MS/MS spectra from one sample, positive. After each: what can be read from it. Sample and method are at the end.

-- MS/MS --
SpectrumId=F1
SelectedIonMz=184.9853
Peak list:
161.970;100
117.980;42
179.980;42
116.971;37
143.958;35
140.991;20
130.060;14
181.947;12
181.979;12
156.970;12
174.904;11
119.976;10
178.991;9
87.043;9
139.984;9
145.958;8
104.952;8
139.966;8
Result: Likely inorganic or metal-containing ion. Elutes at 8.9 min.

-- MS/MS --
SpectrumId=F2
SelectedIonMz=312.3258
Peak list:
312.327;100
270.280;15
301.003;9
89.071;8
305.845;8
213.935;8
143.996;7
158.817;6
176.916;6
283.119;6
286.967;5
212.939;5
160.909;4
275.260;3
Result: Best ion formula, uncertain: C20H42NO+. A better scan would help confirm this. Elutes at 8.4 min.

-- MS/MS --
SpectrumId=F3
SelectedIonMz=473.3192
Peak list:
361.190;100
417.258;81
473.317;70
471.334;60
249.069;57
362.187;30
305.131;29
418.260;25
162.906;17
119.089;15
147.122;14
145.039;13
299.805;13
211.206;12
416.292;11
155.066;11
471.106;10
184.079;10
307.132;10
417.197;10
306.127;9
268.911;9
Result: Ion formula C29H46O3P+; adduct and structure open. A better scan would help confirm this. Elutes at 9.3 min.

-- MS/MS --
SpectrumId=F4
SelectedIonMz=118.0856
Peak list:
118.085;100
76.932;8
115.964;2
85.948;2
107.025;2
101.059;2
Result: Best ion formula, uncertain: C5H12NO2+. Elutes at 8.0 min.

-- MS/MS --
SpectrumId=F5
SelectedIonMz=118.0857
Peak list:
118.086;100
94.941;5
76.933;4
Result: Best ion formula, uncertain: C5H12NO2+. A better scan would help confirm this. Elutes at 9.1 min.

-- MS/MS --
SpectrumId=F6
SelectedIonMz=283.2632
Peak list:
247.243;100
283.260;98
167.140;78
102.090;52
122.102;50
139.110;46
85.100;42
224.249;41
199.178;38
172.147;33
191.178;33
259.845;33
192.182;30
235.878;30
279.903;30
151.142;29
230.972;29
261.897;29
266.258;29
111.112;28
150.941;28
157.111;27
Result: Ion formula C18H35O2+; adduct and structure open. Some main peaks are unassigned, so the spectrum may be mixed. Elutes at 7.7 min.

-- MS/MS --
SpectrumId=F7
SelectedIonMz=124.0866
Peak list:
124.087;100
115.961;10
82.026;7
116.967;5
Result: Ion formula C6H10N3+; adduct and structure open. A better scan would help confirm this. Elutes at 9.0 min.

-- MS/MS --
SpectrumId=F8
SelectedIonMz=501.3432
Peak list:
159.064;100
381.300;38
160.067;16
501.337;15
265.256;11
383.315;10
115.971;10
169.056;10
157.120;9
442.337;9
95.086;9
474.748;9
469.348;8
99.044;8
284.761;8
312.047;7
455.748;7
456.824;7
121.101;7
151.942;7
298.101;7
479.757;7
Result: Likely formula C27H48O8 ([M+H]+, ion C27H49O8+). Class: Carboxylic acids and derivatives. Elutes at 8.2 min.
Ranked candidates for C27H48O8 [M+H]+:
- 2,3-diacetyloxypropyl 12-acetyloxyoctadecanoate, CCCCCCC(CCCCCCCCCCC(=O)OCC(COC(C)=O)OC(C)=O)OC(C)=O, p=39%
- CCCCCCCC(CCCCCCCCCC(=O)OCC(COC(C)=O)OC(C)=O)OC(C)=O, p=6%
- 2,3-diacetyloxypropyl 3-acetyloxyoctadecanoate, CCCCCCCCCCCCCCCC(CC(=O)OCC(COC(C)=O)OC(C)=O)OC(C)=O, p=4%
- 1,3-diacetyloxypropan-2-yl 10-acetyloxyoctadecanoate, CCCCCCCCC(CCCCCCCCC(=O)OC(COC(C)=O)COC(C)=O)OC(C)=O, p=3%
- not listed, p=48%
Peak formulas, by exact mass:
- 501.337: precursor
- 383.315: C23H43O4+
- 381.300: C23H41O4+
- 159.064: C7H11O4+
- 121.101: C9H13+
- 99.044: C5H7O2+
- 95.086: C7H11+

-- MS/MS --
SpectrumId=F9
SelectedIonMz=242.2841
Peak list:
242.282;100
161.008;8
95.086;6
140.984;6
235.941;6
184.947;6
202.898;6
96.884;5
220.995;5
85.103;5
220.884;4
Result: Best ion formula, uncertain: C16H36N+. Elutes at 7.0 min.

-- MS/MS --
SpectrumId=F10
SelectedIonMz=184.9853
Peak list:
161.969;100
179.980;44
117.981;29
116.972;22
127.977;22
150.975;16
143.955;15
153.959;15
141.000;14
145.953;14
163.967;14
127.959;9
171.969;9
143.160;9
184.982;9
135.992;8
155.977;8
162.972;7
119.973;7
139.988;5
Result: Likely inorganic or metal-containing ion. Elutes at 8.4 min.

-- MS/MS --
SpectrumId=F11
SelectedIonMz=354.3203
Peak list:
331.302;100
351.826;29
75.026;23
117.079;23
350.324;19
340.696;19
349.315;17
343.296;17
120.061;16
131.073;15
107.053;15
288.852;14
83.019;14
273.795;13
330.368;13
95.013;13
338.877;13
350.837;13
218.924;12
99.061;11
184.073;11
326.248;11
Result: No annotation. Elutes at 7.7 min.

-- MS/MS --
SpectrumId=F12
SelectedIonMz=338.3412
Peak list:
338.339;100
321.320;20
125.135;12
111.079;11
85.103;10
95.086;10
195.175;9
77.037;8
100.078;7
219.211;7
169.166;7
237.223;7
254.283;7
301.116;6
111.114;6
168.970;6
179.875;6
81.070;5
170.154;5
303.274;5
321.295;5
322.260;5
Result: Ion formula C22H44NO+; adduct and structure open. A better scan would help confirm this. Elutes at 9.1 min.

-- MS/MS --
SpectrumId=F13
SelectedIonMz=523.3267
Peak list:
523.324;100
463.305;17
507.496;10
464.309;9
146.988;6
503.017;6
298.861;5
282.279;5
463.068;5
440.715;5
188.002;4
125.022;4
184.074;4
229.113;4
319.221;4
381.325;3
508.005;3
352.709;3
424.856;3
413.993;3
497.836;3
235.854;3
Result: Best ion formula, uncertain: C27H48NaO8+. Another ion of the same compound would help confirm this. Elutes at 8.1 min.

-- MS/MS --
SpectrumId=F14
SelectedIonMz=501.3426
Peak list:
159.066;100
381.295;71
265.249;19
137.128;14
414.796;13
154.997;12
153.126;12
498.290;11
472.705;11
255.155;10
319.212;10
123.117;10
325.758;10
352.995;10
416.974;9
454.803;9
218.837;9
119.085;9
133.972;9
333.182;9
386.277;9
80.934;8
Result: Likely formula C27H48O8 ([M+H]+, ion C27H49O8+). Elutes at 8.1 min.

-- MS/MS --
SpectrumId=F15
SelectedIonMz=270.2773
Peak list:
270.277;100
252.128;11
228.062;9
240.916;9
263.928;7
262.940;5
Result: Best ion formula, uncertain: C17H36NO+. A better scan would help confirm this. Elutes at 8.2 min.

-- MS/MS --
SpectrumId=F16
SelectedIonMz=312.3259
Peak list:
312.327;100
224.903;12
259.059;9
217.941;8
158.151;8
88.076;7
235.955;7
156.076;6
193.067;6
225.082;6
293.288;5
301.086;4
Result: Best ion formula, uncertain: C20H42NO+. A better scan would help confirm this. Elutes at 8.4 min.

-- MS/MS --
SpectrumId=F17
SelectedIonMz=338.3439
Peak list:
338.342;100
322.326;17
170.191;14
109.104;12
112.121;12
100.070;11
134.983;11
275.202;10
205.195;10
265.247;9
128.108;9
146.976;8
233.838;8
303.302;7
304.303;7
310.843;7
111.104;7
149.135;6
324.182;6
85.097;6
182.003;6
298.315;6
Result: Ion formula C22H44NO+; adduct and structure open. A better scan would help confirm this. Elutes at 9.0 min.

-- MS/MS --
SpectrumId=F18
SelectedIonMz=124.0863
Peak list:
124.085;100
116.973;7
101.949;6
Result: Ion formula C6H10N3+; adduct and structure open. A better scan would help confirm this. Elutes at 9.1 min.

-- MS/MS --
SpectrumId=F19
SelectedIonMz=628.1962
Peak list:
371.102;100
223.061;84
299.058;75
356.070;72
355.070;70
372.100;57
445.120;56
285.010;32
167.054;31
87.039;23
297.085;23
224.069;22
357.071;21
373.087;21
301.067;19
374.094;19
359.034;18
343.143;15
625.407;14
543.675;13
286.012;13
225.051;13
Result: Likely siloxane background ion. A better scan would help confirm this. Elutes at 8.9 min.

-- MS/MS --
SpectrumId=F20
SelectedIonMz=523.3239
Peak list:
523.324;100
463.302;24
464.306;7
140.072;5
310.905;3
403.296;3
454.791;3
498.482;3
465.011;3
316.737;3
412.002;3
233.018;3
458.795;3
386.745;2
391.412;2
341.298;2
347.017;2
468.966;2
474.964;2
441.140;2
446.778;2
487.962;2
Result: Best ion formula, uncertain: C27H48NaO8+. Elutes at 8.1 min.

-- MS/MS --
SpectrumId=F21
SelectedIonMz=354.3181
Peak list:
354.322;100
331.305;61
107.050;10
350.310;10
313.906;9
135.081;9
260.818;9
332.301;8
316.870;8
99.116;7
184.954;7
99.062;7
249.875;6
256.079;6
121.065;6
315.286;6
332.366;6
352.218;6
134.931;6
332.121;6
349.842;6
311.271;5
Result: No annotation. Elutes at 8.3 min.

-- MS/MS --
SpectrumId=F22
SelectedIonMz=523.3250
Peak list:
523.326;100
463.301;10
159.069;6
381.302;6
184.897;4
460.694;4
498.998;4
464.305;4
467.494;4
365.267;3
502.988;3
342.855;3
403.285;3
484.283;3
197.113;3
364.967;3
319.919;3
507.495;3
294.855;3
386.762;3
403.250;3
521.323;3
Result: Best ion formula, uncertain: C27H48NaO8+. Elutes at 8.1 min.

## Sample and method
Organism: Mus musculus
Instrument: Bruker impact HD (Q-TOF)
Time: embryonic day 17.5
Data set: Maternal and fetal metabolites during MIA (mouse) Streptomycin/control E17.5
